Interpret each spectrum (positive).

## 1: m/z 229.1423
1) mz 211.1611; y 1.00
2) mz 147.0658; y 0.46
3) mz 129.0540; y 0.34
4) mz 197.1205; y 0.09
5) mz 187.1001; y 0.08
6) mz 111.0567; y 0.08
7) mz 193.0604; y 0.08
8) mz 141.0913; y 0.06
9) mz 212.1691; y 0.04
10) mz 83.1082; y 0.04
Ion formula probably C12H21O4+. This scan alone may not settle the call. Much of the strong signal is not assigned to this ion. Retention 10.5 min.

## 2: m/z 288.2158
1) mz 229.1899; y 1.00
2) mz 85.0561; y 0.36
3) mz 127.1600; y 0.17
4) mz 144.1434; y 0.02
Ion formula probably C15H30NO4+. This scan alone may not settle the call. Much of the strong signal is not assigned to this ion. Retention 10.5 min.

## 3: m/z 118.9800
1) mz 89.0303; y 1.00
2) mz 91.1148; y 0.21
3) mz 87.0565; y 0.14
Likely inorganic or metal-containing ion. This scan alone may not settle the call. Confidence 0.78. Retention 10.5 min.

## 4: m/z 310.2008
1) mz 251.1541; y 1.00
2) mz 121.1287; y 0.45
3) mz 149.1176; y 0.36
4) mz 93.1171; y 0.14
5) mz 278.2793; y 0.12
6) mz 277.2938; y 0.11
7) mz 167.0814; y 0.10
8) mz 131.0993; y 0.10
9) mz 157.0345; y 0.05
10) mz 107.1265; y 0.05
Ion formula probably C15H29NNaO4+. This ion alone may not settle the call. Much of the strong signal is not assigned to this ion. Retention 10.4 min.

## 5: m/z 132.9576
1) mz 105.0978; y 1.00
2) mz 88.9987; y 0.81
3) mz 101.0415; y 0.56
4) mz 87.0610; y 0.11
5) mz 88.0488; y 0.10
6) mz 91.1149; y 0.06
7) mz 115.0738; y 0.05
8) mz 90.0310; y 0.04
Likely inorganic or metal-containing ion. This scan alone may not settle the call. Confidence 0.75. Retention 10.5 min.

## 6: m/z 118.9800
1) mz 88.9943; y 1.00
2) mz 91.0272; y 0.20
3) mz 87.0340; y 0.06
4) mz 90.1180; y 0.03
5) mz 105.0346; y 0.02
Likely inorganic or metal-containing ion. This scan alone may not settle the call. Confidence 0.78. Retention 10.5 min.

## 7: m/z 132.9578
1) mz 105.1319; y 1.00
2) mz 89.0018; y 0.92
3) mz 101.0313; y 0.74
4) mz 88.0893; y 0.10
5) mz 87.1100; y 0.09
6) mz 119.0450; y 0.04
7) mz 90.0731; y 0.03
Likely inorganic or metal-containing ion. This scan alone may not settle the call. Confidence 0.66. Retention 10.4 min.

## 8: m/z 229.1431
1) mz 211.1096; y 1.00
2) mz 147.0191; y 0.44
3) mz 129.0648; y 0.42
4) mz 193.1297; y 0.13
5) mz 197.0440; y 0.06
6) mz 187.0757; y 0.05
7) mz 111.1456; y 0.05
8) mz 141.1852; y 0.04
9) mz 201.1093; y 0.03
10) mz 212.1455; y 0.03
Ion formula probably C12H21O4+. This scan alone may not settle the call. Much of the strong signal is not assigned to this ion. Retention 10.4 min.

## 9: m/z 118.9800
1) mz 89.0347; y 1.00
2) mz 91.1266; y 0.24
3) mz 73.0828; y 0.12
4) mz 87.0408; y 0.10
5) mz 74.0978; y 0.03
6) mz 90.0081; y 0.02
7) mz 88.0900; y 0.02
Likely inorganic or metal-containing ion. This scan alone may not settle the call. Confidence 0.78. Retention 10.5 min.

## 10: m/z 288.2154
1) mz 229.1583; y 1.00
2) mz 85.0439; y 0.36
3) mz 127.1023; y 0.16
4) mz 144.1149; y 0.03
Ion formula probably C15H30NO4+. This scan alone may not settle the call. Much of the strong signal is not assigned to this ion. Retention 10.5 min.

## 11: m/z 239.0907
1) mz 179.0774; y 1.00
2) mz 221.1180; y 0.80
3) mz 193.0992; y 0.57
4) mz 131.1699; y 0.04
The ion is C12H15O5+. This scan alone may not settle the call. Much of the strong signal is not assigned to this ion. Retention 10.4 min.

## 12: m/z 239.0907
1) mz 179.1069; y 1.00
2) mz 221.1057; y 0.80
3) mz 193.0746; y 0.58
Ion formula probably C12H15O5+. This scan alone may not settle the call. Much of the strong signal is not assigned to this ion. Retention 10.4 min.

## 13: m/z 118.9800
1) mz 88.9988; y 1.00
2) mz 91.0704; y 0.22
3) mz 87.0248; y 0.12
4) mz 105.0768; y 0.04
Likely inorganic or metal-containing ion. This scan alone may not settle the call. Confidence 0.78. Retention 10.4 min.

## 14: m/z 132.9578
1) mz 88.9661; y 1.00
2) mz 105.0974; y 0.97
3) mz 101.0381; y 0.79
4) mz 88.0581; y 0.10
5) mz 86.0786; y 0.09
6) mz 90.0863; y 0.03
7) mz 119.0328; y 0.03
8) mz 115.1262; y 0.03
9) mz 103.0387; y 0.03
Likely inorganic or metal-containing ion. This scan alone may not settle the call. Confidence 0.71. Retention 10.4 min.

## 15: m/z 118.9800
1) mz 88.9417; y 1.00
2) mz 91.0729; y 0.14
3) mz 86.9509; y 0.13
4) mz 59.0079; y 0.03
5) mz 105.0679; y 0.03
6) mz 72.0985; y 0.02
Likely inorganic or metal-containing ion. Confidence 0.80. Retention 10.4 min.

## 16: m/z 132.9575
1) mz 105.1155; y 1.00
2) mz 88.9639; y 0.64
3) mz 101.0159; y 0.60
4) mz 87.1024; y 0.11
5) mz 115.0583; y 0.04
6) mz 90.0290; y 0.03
Likely inorganic or metal-containing ion. This scan alone may not settle the call. Confidence 0.73. Retention 10.5 min.

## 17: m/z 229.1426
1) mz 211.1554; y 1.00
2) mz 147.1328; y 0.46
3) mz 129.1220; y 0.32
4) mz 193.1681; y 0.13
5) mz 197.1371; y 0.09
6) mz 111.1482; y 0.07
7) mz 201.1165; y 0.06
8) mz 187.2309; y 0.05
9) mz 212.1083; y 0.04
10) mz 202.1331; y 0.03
Ion formula probably C12H21O4+. This scan alone may not settle the call. Much of the strong signal is not assigned to this ion. Retention 10.5 min.

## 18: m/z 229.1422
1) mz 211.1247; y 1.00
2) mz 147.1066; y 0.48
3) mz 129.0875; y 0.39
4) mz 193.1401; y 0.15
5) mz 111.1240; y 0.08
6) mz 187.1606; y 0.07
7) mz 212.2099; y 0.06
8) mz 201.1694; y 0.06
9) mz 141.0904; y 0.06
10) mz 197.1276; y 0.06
Ion formula probably C12H21O4+. This scan alone may not settle the call. Much of the strong signal is not assigned to this ion. Retention 10.5 min.

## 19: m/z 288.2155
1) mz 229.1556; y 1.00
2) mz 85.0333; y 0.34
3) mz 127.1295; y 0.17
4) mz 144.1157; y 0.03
Ion formula probably C15H30NO4+. This scan alone may not settle the call. Much of the strong signal is not assigned to this ion. Retention 10.5 min.

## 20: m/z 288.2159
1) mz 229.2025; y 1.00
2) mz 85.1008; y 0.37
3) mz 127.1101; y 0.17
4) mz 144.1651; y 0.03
Ion formula probably C15H30NO4+. This scan alone may not settle the call. Confidence 0.72. Retention 10.5 min.
Peak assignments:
m/z 85.1008 C6H13+

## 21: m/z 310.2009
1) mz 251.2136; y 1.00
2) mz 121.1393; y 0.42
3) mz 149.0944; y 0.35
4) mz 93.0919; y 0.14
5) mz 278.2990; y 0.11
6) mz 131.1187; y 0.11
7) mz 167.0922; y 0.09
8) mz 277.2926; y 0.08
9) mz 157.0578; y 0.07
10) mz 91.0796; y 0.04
Ion formula probably C15H29NNaO4+. This ion alone may not settle the call. Much of the strong signal is not assigned to this ion. Retention 10.4 min.

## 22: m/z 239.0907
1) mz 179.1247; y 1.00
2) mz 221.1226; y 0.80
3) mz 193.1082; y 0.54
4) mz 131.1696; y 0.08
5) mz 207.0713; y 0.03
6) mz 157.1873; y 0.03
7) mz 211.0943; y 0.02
The ion is C12H15O5+. This scan alone may not settle the call. Much of the strong signal is not assigned to this ion. Retention 10.4 min.

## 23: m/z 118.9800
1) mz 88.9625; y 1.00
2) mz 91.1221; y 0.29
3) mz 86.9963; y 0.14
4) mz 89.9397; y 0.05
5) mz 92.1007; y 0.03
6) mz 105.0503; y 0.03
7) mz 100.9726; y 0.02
Likely inorganic or metal-containing ion. This scan alone may not settle the call. Confidence 0.78. Retention 10.5 min.

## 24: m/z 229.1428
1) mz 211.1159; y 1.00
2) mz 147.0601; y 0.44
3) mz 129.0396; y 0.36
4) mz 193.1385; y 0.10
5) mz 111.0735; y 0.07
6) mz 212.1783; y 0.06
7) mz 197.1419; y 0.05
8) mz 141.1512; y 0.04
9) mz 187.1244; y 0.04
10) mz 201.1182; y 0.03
The ion is C12H21O4+. This scan alone may not settle the call. Much of the strong signal is not assigned to this ion. Retention 10.4 min.

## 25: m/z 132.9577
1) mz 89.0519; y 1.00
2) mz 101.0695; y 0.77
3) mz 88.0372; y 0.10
Likely inorganic or metal-containing ion. This scan alone may not settle the call. Confidence 0.74. Retention 10.5 min.

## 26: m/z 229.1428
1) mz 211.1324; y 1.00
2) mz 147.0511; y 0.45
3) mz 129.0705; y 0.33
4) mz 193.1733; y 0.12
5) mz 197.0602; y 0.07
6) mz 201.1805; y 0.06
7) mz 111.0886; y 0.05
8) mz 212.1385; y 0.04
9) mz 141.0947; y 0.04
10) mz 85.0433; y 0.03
Ion C12H21O4+, likely [M+H]+ of C12H20O4; structure open. This scan alone may not settle the call. Confidence 0.71. Retention 10.5 min.
Peak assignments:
m/z 211.1324 C12H19O3+
m/z 129.0705 C10H9+

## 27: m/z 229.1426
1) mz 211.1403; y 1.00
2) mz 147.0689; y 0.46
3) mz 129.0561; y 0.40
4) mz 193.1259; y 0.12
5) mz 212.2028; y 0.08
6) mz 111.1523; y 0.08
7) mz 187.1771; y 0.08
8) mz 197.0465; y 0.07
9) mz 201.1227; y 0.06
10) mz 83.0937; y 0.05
The ion is C12H21O4+. This scan alone may not settle the call. Much of the strong signal is not assigned to this ion. Retention 10.5 min.

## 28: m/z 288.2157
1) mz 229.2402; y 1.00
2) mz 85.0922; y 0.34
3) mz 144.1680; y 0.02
Ion formula probably C15H30NO4+. This scan alone may not settle the call. Much of the strong signal is not assigned to this ion. Retention 10.5 min.

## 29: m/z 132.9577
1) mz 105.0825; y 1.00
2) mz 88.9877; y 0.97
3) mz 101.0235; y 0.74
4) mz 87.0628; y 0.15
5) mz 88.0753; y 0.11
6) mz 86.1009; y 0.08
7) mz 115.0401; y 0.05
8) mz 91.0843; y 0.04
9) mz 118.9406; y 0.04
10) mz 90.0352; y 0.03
Likely inorganic or metal-containing ion. This scan alone may not settle the call. Confidence 0.72. Retention 10.4 min.

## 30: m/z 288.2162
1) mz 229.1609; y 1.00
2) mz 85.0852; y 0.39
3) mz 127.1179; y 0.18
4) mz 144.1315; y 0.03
Ion formula probably C15H30NO4+. This scan alone may not settle the call. Much of the strong signal is not assigned to this ion. Retention 10.4 min.

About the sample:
Acquired on: LTQ Orbitrap Velos (Thermo Scientific)
Preparation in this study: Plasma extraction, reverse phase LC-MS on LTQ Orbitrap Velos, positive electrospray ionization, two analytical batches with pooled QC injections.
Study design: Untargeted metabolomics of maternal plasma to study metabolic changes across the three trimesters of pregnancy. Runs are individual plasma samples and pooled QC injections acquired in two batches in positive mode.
Sample metadata: run type: pooled QC
Dataset: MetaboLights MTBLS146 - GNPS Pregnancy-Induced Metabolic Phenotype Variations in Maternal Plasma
